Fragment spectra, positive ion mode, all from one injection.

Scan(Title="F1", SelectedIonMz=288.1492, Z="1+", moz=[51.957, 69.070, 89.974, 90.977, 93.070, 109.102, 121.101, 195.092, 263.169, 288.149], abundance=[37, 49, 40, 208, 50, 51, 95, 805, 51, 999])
[M+H]+ of C19H17N3; best candidate, uncertain: C.I. Basic Red 9, N=C1C=CC(=C(c2ccc(N)cc2)c2ccc(N)cc2)C=C1. Likely class: Benzene and substituted derivatives. Estimated probability 0.66. RT = 166 s.
Ranked candidates for C19H17N3 [M+H]+: C.I. Basic Red 9, N=C1C=CC(=C(c2ccc(N)cc2)c2ccc(N)cc2)C=C1, p=0.66; none of these, p=0.34
Assigned peaks: m/z 288.149 precursor; m/z 195.092 C13H11N2+ (loss of C6H7N); m/z 121.101 C9H13+ (loss of C10H5N3); m/z 93.070 C7H9+ (loss of C12H9N3); m/z 69.070 C5H9+

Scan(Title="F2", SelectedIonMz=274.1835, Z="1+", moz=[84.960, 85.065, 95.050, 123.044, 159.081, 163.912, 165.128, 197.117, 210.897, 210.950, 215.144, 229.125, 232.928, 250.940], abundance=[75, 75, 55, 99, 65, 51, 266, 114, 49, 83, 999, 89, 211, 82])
Low-mass fragments fit 85.065 C5H9O+. Formula: undetermined. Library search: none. RT = 164 s

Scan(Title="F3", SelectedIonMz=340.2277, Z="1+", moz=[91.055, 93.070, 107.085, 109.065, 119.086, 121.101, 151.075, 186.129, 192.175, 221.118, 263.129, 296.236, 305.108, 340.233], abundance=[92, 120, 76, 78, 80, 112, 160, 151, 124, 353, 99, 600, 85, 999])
Best ion formula, uncertain: C22H30NO2+. Estimated probability 0.57. RT = 180 s.
Assigned peaks: m/z 296.236 C21H30N+ (loss of CO2); m/z 192.175 C13H22N+ (loss of C9H8O2); m/z 186.129 C13H16N+ (loss of C9H14O2); m/z 151.075 C9H11O2+ (loss of C13H19N); m/z 121.101 C9H13+; m/z 119.086 C9H11+; m/z 109.065 C7H9O+; m/z 107.085 C8H11+; m/z 93.070 C7H9+; m/z 91.055 C7H7+

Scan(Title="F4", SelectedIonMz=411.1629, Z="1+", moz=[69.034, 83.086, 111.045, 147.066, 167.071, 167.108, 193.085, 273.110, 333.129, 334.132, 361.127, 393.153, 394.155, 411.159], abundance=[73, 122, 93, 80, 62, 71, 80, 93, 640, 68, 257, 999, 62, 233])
Precursor loses H2O to 393.153. Ranked ion formulas (unconfirmed): C19H22F3N4O3+ (82% of fragment height). Top candidate: [M+H]+ of C19H21F3N4O3. If C19H22F3N4O3+: main product ions: 393.153 C19H20F3N4O2+, 361.127 C18H16F3N4O+, 273.110 C14H16F3O2+, 167.108 C7H16FO3+, 167.071 C9H11O3+, 147.066 C7H7N4+, 83.086 C6H11+, 69.034 C4H5O+. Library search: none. RT = 132 s

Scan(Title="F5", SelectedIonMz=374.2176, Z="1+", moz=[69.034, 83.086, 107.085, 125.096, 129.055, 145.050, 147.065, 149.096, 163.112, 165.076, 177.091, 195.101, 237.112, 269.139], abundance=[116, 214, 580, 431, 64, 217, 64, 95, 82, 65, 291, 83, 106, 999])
Ranked ion formulas (unconfirmed): C18H32NO7+ (83% of fragment height). If C18H32NO7+: peaks explained: 269.139 C14H21O5+, 177.091 C11H13O2+, 165.076 C6H13O5+, 163.112 C11H15O+, 149.096 C10H13O+, 147.065 C6H11O4+, 145.050 C6H9O4+, 129.055 C6H9O3+, 125.096 C8H13O+, 107.085 C8H11+, 83.086 C6H11+, 69.034 C4H5O+. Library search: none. RT = 168 s

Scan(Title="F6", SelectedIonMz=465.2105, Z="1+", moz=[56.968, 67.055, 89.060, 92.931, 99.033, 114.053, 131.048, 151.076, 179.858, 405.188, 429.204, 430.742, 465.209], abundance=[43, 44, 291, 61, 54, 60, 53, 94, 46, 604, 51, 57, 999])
Precursor loses C2H4O2 to 405.188. Low-mass fragments fit 89.060 C4H9O2+, 67.055 C5H7+. Often a marker: 89.060 (polyethylene glycol unit); isomers are possible. Formula: undetermined. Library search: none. RT = 166 s

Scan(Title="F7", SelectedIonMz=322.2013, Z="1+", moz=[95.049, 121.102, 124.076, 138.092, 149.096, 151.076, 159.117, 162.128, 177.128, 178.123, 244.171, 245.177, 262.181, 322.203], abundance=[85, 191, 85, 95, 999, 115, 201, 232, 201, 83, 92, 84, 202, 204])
Ion C18H28NO4+, likely [M+H]+ of C18H27NO4; structure open. Estimated probability 0.79. RT = 167 s.
Assigned peaks: m/z 322.203 precursor; m/z 262.181 C16H24NO2+ (loss of C2H4O2); m/z 244.171 C16H22NO+ (loss of C2H6O3); m/z 178.123 C11H16NO+ (loss of C7H12O3); m/z 177.128 C12H17O+ (loss of C6H11NO3); m/z 162.128 C11H16N+ (loss of C7H12O4); m/z 159.117 C12H15+ (loss of C6H13NO4); m/z 151.076 C9H11O2+ (loss of C9H17NO2); m/z 149.096 C10H13O+ (loss of C8H15NO3); m/z 138.092 C8H12NO+ (loss of C10H16O3); m/z 124.076 C7H10NO+ (loss of C11H18O3); m/z 121.102 C9H13+; m/z 95.049 C6H7O+

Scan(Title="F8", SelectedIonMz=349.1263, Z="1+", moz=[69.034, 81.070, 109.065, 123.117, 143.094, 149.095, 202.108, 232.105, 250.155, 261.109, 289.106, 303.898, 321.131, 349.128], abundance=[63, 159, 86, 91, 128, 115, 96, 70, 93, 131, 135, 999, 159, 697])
Ion formula C16H22NaO7+; adduct and structure open. Another ion of the same compound would help confirm this. RT = 154 s

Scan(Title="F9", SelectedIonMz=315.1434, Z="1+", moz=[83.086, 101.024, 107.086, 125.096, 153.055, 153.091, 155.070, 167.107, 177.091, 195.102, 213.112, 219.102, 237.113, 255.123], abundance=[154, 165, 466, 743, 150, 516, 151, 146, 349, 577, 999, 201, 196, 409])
Best ion formula, uncertain: C15H23O7+. Estimated probability 0.83. RT = 143 s.
Assigned peaks: m/z 255.123 C13H19O5+ (loss of C2H4O2); m/z 237.113 C13H17O4+ (loss of C2H6O3); m/z 219.102 C13H15O3+ (loss of C2H8O4); m/z 213.112 C11H17O4+ (loss of C4H6O3); m/z 195.102 C11H15O3+ (loss of C4H8O4); m/z 177.091 C11H13O2+ (loss of C4H10O5); m/z 167.107 C10H15O2+ (loss of C5H8O5); m/z 155.070 C8H11O3+ (loss of C7H12O4); m/z 153.091 C9H13O2+ (loss of C6H10O5); m/z 153.055 C8H9O3+ (loss of C7H14O4); m/z 125.096 C8H13O+ (loss of C7H10O6); m/z 107.086 C8H11+; m/z 101.024 C4H5O3+; m/z 83.086 C6H11+

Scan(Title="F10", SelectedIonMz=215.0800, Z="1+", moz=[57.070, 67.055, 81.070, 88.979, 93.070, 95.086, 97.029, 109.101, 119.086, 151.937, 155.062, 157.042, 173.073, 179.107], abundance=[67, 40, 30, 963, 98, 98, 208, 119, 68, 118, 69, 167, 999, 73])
Low-mass fragments fit 119.086 C9H11+, 97.029 C5H5O2+, 95.086 C7H11+, 93.070 C7H9+, 57.070 C4H9+. Formula: undetermined. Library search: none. RT = 183 s

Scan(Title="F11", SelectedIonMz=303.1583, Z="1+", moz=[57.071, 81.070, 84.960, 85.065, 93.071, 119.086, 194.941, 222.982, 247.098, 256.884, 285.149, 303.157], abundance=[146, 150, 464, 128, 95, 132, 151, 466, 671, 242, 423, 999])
Best ion formula, uncertain: C18H23O4+. Estimated probability 0.74. RT = 153 s.
Ranked candidates for C18H22O4 [M+H]+: terbucromil, CC(C)(C)c1cc(C(C)(C)C)c2oc(C(=O)O)cc(=O)c2c1, p=0.46; CC1=CC2c3cc(C(=O)O)c(C)c(O)c3OC(C)(C)C2CC1, p=0.09; none of these, p=0.45
Assigned peaks: m/z 303.157 precursor; m/z 285.149 C18H21O3+ (loss of H2O); m/z 247.098 C14H15O4+ (loss of C4H8); m/z 119.086 C9H11+ (loss of C9H12O4); m/z 93.071 C7H9+; m/z 85.065 C5H9O+; m/z 81.070 C6H9+; m/z 57.071 C4H9+

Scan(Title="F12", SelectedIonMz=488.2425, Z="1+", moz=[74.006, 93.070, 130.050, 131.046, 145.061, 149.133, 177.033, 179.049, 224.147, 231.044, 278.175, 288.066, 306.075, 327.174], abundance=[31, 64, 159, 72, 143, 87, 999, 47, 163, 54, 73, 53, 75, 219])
Low-mass fragments fit 149.133 C11H17+, 145.061 C5H9N2O3+, 130.050 C5H8NO3+, 93.070 C7H9+. Ranked ion formulas (unconfirmed): C22H38N3O7S+ (100% of fragment height). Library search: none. RT = 182 s

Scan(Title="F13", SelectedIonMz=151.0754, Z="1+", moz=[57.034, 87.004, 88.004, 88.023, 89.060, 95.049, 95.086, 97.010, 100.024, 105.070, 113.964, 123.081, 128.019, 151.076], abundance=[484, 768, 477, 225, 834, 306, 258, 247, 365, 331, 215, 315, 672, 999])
Ion formula C9H11O2+; adduct and structure open. RT = 192 s

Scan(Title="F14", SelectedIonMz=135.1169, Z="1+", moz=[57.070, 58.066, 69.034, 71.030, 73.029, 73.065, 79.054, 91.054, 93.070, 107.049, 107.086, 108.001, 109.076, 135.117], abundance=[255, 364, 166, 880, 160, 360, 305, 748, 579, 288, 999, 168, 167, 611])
Ion formula C10H15+; adduct and structure open. Possibly formed in the source. RT = 191 s

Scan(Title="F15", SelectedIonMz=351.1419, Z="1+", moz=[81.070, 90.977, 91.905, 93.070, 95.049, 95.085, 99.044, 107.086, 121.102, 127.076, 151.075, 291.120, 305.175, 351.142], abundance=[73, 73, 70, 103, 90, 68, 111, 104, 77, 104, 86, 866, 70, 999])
Best ion formula, uncertain: C16H24NaO7+. Estimated probability 0.86. RT = 169 s.
Assigned peaks: m/z 351.142 precursor; m/z 291.120 C14H20NaO5+ (loss of C2H4O2); m/z 151.075 C9H11O2+; m/z 127.076 C7H11O2+; m/z 121.102 C9H13+; m/z 107.086 C8H11+; m/z 99.044 C5H7O2+; m/z 95.085 C7H11+; m/z 95.049 C6H7O+; m/z 93.070 C7H9+; m/z 81.070 C6H9+

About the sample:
Source given for the study: environmental samples
MS platform: Q Exactive
Preparation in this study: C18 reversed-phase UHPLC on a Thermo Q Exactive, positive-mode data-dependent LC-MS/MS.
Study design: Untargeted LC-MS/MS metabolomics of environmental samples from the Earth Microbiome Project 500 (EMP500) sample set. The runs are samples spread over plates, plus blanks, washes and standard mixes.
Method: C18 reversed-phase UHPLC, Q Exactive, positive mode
Title: EMP 500 Metabolomics
